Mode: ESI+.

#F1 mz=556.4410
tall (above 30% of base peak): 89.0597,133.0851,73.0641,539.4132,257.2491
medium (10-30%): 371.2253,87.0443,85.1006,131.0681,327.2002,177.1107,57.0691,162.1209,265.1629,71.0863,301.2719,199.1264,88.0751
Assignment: [M+NH4]+ of C28H58O9; a weak lead is Octaethylene glycol monododecyl ether, CCCCCCCCCCCCOCCOCCOCCOCCOCCOCCOCCOCCO or something close to it. Likely class: Organooxygen compounds. Estimated probability 0.60. Eluted at 5.4 min.
Ranked candidates for C28H58O9 [M+NH4]+: Octaethylene glycol monododecyl ether, CCCCCCCCCCCCOCCOCCOCCOCCOCCOCCOCCOCCO (60%); CC(C)CC(C)CC(CC(C)C)OCCOCCOCCOCCOCCOCCOCCOCCO (3%); none of these (37%)
Peaks: 57.0691: C4H9+; 71.0863: C5H11+; 73.0641: C4H9O+; 85.1006: C6H13+; 87.0443: C4H7O2+; 89.0597: C4H9O2+; 133.0851: C6H13O3+; 301.2719: C18H37O3+; 327.2002: C14H31O8+; 371.2253: C16H35O9+; 539.4132: C28H59O9+ (loss of NH3)

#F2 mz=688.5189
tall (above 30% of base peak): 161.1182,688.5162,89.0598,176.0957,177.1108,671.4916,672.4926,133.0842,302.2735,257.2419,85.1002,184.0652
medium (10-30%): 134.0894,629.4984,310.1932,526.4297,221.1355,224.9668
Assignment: Ion formula probably C34H74NO12+. Eluted at 5.4 min.

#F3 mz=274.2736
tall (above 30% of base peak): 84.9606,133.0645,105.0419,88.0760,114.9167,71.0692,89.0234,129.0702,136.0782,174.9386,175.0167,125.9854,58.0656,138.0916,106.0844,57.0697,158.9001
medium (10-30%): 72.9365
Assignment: Ion formula probably C16H36NO2+. Some main peaks are unassigned, so the spectrum may be mixed. Eluted at 5.1 min.

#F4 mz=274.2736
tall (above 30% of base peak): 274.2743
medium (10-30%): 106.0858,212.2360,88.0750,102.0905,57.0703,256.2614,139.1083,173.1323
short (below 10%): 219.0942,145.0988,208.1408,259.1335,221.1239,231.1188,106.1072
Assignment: [M+H]+ of C16H35NO2; a weak lead is Lauryldiethanolamine, CCCCCCCCCCCCN(CCO)CCO or something close to it. Estimated probability 0.61. Eluted at 5.6 min.
Ranked candidates: Lauryldiethanolamine, CCCCCCCCCCCCN(CCO)CCO as [M+H]+ (44%); Palmitic acid, CCCCCCCCCCCCCCCC(=O)O as [M+NH4]+ (37%); none of these (19%)
Peaks: 57.0703: C4H9+; 88.0750: C4H10NO+; 102.0905: C5H12NO+; 106.0858: C4H12NO2+; 212.2360: C14H30N+ (loss of C2H6O2); 274.2743: precursor

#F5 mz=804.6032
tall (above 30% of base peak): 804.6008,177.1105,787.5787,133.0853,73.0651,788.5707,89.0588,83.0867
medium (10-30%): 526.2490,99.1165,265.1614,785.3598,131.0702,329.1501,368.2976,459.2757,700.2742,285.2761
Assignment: Ion formula C40H86NO14+; adduct and structure open. Likely class: Organooxygen compounds. This scan alone may not settle the call. Estimated probability 0.94. Eluted at 6.0 min.
Peaks: 73.0651: C4H9O+; 89.0588: C4H9O2+; 99.1165: C7H15+; 131.0702: C6H11O3+; 133.0853: C6H13O3+; 787.5787: C40H83O14+ (loss of NH3); 788.5707: C39H82NO14+ (loss of CH4); 804.6008: precursor

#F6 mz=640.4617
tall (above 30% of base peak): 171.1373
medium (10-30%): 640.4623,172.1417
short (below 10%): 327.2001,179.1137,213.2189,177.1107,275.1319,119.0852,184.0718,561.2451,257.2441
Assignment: Ion C32H66NO11+, likely [M+NH4]+ of C32H62O11; structure open. This scan alone may not settle the call. Estimated probability 0.82. Eluted at 6.1 min.
Ranked candidates for C32H62O11 [M+NH4]+: CCCCC(CC)C(=O)OCCOCCOCCOCCOCCOCCOCCOCCOC(=O)C(CC)CCCC (43%); CCCCCCCC(=O)OCCOCCOCCOCCOCCOCCOCCOCCOC(=O)C(CC)CCCC (5%); none of these (52%)
Peaks: 171.1373: C10H19O2+; 327.2001: C14H31O8+; 640.4623: precursor

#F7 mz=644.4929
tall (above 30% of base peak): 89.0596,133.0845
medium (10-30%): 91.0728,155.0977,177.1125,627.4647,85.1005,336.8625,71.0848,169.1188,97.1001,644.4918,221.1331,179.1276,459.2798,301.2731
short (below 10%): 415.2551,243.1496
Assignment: [M+NH4]+ of C32H66O11; a weak lead is CCCCCCCCCCCCOCCOCCOCCOCCOCCOCCOCCOCCOCCOCCO or something close to it. Likely class: Organooxygen compounds. Estimated probability 0.69. Eluted at 5.6 min.
Ranked candidates for C32H66O11 [M+NH4]+: CCCCCCCCCCCCOCCOCCOCCOCCOCCOCCOCCOCCOCCOCCO (69%); CCCCCCOCCOCCOCCOCCOCCOCCOCCOCCOCCOCCOCCCCCC (5%); CCCCCCCOCCOCCOCCOCCOCCOCCOCCOCCOCCOCCOCCCCC (3%); none of these (23%)
Peaks: 71.0848: C5H11+; 85.1005: C6H13+; 89.0596: C4H9O2+; 97.1001: C7H13+; 177.1125: C8H17O4+; 179.1276: C8H19O4+; 221.1331: C17H17+; 301.2731: C18H37O3+; 415.2551: C18H39O10+; 459.2798: C20H43O11+; 627.4647: C32H67O11+ (loss of NH3); 644.4918: precursor

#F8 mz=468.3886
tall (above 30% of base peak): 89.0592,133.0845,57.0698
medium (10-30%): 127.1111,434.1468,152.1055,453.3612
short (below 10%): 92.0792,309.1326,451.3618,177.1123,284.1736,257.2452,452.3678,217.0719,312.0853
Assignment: [M+NH4]+ of C24H50O7; a weak lead is Hexaethylene glycol monododecyl ether, CCCCCCCCCCCCOCCOCCOCCOCCOCCOCCO or something close to it. Likely class: Organooxygen compounds. This scan alone may not settle the call. Estimated probability 0.50. Eluted at 5.4 min.
Ranked candidates for C24H50O7 [M+NH4]+: Hexaethylene glycol monododecyl ether, CCCCCCCCCCCCOCCOCCOCCOCCOCCOCCO (50%); none of these (50%)
Peaks: 57.0698: C4H9+; 127.1111: C8H15O+; 451.3618: C24H51O7+ (loss of NH3)

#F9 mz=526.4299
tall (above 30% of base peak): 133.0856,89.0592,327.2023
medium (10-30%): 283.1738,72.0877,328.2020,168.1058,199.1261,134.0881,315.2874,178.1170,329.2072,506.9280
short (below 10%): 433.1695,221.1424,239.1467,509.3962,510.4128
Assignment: Ion formula probably C27H60NO8+. Estimated probability 0.57. Eluted at 5.9 min.
Peaks: 283.1738: C12H27O7+; 327.2023: C14H31O8+

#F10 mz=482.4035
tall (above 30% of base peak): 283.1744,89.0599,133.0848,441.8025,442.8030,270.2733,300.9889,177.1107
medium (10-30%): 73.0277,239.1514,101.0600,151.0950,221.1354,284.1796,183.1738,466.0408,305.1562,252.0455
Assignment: Ion formula C25H56NO7+; adduct and structure open. This scan alone may not settle the call. Eluted at 5.8 min.

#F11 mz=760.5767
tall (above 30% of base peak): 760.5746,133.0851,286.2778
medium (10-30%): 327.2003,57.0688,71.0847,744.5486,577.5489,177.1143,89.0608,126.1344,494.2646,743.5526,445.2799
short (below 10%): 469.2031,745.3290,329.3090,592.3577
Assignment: Ion formula probably C38H82NO13+. Eluted at 5.5 min.

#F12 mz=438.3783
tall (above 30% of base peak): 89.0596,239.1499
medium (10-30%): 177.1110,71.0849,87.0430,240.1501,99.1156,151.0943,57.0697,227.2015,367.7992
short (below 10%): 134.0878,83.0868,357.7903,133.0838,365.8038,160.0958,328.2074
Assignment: Ion formula probably C23H52NO6+. Estimated probability 0.53. Eluted at 5.8 min.
Ranked candidates for C23H48O6 [M+NH4]+: 2-[2-[2-[2-(2-tridecoxyethoxy)ethoxy]ethoxy]ethoxy]ethanol, CCCCCCCCCCCCCOCCOCCOCCOCCOCCO (46%); none of these (54%)
Peaks: 57.0697: C4H9+; 71.0849: C5H11+; 160.0958: C7H14NO3+; 227.2015: C14H27O2+; 239.1499: C10H23O6+

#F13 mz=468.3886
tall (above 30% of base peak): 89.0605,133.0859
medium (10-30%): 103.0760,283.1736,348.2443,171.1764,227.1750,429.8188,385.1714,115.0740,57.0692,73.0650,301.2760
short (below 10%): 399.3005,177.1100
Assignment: Ion C24H54NO7+, likely [M+NH4]+ of C24H50O7; structure open. Likely class: Organooxygen compounds. This scan alone may not settle the call. Estimated probability 0.83. Eluted at 5.8 min.
Ranked candidates for C24H50O7 [M+NH4]+: Hexaethylene glycol monododecyl ether, CCCCCCCCCCCCOCCOCCOCCOCCOCCOCCO (44%); none of these (56%)
Peaks: 57.0692: C4H9+; 73.0650: C4H9O+; 103.0760: C5H11O2+; 283.1736: C12H27O7+

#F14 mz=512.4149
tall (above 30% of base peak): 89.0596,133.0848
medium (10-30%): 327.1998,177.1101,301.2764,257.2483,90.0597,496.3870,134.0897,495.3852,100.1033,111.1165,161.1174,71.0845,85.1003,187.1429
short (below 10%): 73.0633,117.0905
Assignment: Ion C26H58NO8+, likely [M+NH4]+ of C26H54O8; structure open. Eluted at 5.6 min.

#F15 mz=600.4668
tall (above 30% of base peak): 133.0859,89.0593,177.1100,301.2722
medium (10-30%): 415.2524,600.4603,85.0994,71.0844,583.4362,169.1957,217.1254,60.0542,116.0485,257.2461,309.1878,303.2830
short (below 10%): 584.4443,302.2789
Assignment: [M+NH4]+ of C30H62O10; a weak lead is Polidocanol, CCCCCCCCCCCCOCCOCCOCCOCCOCCOCCOCCOCCOCCO or something close to it. Likely class: Organooxygen compounds. Estimated probability 0.62. Eluted at 5.5 min.
Ranked candidates for C30H62O10 [M+NH4]+: Polidocanol, CCCCCCCCCCCCOCCOCCOCCOCCOCCOCCOCCOCCOCCO (62%); CCCCCCCOCCOCCOCCOCCOCCOCCOCCOCCOCCOCCCCC (4%); CCCCCCOCCOCCOCCOCCOCCOCCOCCOCCOCCOCCCCCC (3%); none of these (31%)
Peaks: 89.0593: C4H9O2+; 133.0859: C6H13O3+; 169.1957: C12H25+; 257.2461: C16H33O2+; 301.2722: C18H37O3+; 415.2524: C18H39O10+

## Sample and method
Mass spectrometer: 6545 Q-TOF LC/MS
Sample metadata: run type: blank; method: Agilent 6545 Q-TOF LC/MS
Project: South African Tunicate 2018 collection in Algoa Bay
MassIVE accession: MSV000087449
